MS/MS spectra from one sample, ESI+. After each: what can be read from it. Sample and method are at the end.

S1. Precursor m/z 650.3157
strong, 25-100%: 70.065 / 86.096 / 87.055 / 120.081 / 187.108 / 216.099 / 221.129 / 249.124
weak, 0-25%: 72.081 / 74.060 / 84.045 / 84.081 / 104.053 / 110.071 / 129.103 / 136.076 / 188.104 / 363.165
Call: Fragments with one fitting formula: 120.081 C8H10N+, 110.071 C5H8N3+, 87.055 C3H7N2O+, 86.096 C5H12N+, 84.081 C5H10N+, 74.060 C3H8NO+, 72.081 C4H10N+, 70.065 C4H8N+. Tentative formulas, best first: C28H48N3O14+ 0.14. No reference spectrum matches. Observed at 2.2 min.

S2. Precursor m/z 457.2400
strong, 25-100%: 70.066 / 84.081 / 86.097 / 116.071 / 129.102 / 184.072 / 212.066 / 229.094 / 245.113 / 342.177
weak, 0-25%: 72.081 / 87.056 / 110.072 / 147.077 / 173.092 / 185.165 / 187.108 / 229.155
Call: Fragments with one fitting formula: 147.077 C5H11N2O3+, 116.071 C5H10NO2+, 110.072 C5H8N3+, 87.056 C3H7N2O+, 86.097 C5H12N+, 84.081 C5H10N+, 72.081 C4H10N+, 70.066 C4H8N+. Tentative formulas, best first: C19H33N6O7+ 0.12. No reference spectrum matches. Observed at 1.4 min.

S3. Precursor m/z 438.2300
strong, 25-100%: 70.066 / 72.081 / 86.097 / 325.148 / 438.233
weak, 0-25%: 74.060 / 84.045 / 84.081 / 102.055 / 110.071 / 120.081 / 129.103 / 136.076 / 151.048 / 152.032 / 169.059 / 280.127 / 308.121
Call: Fragments with one fitting formula: 136.076 C8H10NO+, 120.081 C8H10N+, 110.071 C5H8N3+, 86.097 C5H12N+, 84.081 C5H10N+, 84.045 C4H6NO+, 72.081 C4H10N+, 70.066 C4H8N+. Formula: undetermined. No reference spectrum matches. Observed at 2.4 min.

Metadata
Source: Mus musculus
Instrument: Q Exactive
Sample: extract: methanol-water (1:1); method: reverse phase C18, positive ESI, Q Exactive; material: jejunum
Dataset: ABX 3D Mouse Plates 1-16
Tags: 3DMouse
